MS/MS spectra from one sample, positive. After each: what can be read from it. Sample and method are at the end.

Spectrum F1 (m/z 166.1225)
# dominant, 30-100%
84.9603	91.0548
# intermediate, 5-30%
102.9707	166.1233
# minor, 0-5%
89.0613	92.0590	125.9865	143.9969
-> Ion formula probably C10H16NO+. Much of the strong signal is not assigned to this ion. Eluted at 81 s.

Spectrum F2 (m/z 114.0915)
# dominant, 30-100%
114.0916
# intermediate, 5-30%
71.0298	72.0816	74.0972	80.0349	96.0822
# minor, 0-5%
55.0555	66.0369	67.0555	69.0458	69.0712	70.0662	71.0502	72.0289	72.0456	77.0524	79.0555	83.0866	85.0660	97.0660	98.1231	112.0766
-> C6H12NO+; most likely C6H11NO as [M+H]+. No structure assigned. Eluted at 152 s.
Ranked candidates for C6H11NO [M+H]+: 39% Caprolactam, OC1=NCCCCC1 | 3% azepan-4-one, O=C1CCCNCC1 | 3% 2-Acetylpyrrolidine, CC(=O)C1CCCN1 | 55% none of these
Peaks: 55.0555 = C4H7+ (loss of C2H5NO) | 69.0712 = C5H9+ (loss of CH3NO) | 70.0662 = C4H8N+ (loss of C2H4O) | 71.0502 = C4H7O+ (loss of C2H5N) | 72.0456 = C3H6NO+ (loss of C3H6) | 72.0816 = C4H10N+ (loss of C2H2O) | 79.0555 = C6H7+ (loss of H2O + NH3) | 85.0660 = C5H9O+ (loss of CH3N) | 96.0822 = C6H10N+ (loss of H2O) | 97.0660 = C6H9O+ (loss of NH3) | 114.0916 = precursor

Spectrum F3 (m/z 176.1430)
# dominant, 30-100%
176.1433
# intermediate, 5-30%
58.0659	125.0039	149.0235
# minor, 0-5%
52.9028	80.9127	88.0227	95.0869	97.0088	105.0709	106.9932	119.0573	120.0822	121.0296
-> Fragments with one fitting formula: 120.0822 C8H10N+, 105.0709 C8H9+, 95.0869 C7H11+, 58.0659 C3H8N+. Eluted at 153 s.

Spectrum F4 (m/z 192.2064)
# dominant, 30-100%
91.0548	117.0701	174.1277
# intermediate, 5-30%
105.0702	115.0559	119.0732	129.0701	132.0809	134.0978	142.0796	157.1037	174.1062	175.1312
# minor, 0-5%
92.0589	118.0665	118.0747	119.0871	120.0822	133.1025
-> Unassigned. Eluted at 178 s.

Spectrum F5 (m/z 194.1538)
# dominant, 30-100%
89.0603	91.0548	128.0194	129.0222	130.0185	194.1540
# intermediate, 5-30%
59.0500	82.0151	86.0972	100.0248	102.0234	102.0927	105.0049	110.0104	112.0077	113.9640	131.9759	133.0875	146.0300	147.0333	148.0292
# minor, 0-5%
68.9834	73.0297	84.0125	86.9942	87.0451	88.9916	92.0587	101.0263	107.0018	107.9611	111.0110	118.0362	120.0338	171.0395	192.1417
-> Ion formula probably C12H20NO+. The call may need more than this one scan. Much of the strong signal is not assigned to this ion. Eluted at 118 s.

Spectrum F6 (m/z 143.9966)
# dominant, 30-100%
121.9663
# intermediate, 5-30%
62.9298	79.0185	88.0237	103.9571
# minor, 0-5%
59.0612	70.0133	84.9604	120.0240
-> Reads as inorganic or metal-containing ion. A better scan would help confirm this. Eluted at 159 s.

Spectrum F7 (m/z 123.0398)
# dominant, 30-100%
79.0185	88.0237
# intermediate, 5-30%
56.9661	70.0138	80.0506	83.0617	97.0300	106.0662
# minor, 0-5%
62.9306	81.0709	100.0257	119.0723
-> Not annotated. Eluted at 178 s.

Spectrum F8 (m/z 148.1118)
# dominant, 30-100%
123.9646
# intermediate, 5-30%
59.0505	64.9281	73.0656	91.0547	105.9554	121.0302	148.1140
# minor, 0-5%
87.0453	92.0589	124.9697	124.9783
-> Ion formula probably C10H14N+. This ion alone may not settle the call. Much of the strong signal is not assigned to this ion. Eluted at 89 s.

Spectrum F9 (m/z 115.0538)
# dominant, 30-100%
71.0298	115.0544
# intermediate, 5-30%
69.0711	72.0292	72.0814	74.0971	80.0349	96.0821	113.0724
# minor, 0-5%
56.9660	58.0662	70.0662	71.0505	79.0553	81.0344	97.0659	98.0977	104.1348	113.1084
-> Ion formula probably C9H7+. This ion alone may not settle the call. Eluted at 176 s.

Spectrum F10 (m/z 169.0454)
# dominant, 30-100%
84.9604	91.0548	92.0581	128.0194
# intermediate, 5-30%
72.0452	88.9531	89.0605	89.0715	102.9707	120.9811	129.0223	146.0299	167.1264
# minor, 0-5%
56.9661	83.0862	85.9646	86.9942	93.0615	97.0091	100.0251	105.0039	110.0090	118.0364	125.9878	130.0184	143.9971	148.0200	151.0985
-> Fragments with one fitting formula: 91.0548 C7H7+. Commonly read as 91.0548 (benzyl or tropylium), though other structures fit. Eluted at 88 s.

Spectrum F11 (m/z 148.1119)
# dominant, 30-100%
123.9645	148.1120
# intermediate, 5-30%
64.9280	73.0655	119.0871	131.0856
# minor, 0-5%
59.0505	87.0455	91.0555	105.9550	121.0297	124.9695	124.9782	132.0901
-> Neutral losses: NH3 to 131.0856. Fragments with one fitting formula: 91.0555 C7H7+. Eluted at 131 s.

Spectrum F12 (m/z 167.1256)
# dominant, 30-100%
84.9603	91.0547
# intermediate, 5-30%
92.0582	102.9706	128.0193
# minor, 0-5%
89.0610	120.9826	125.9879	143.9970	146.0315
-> Ion formula probably C10H16NO+. The selected precursor is its M+1 isotope peak. Eluted at 83 s.

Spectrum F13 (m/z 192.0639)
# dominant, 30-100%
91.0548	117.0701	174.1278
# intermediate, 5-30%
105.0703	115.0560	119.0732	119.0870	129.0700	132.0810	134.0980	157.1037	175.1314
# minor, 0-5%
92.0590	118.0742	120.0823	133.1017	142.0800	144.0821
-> Fragments with one fitting formula: 91.0548 C7H7+. Commonly read as 91.0548 (benzyl or tropylium), though other structures fit. Eluted at 178 s.

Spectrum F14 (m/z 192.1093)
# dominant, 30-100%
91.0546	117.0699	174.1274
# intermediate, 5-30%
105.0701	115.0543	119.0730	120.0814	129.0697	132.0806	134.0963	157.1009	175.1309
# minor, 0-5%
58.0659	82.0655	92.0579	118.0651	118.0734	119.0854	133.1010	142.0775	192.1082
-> No confident match or formula. Eluted at 175 s.

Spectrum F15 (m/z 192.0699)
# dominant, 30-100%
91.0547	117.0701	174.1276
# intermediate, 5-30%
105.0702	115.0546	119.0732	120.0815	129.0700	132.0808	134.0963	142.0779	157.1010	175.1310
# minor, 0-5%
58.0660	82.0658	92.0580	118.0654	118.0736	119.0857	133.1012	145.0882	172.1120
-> Unassigned. Eluted at 176 s.

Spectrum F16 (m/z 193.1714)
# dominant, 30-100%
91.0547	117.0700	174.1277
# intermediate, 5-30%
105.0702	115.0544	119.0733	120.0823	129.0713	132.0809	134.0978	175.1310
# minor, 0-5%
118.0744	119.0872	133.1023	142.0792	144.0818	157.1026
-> Fragments with one fitting formula: 134.0978 C9H12N+, 120.0823 C8H10N+, 91.0547 C7H7+. Commonly read as 91.0547 (benzyl or tropylium), though other structures fit. Formula candidates: C12H21N2+ (36% of fragment height). Eluted at 177 s.

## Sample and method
Source given for the study: Law enforcement seizures, Powder
Preparation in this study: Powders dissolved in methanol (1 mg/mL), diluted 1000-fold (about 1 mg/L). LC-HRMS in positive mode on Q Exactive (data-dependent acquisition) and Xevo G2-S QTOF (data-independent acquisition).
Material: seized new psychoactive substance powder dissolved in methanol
Extract: methanol
Project: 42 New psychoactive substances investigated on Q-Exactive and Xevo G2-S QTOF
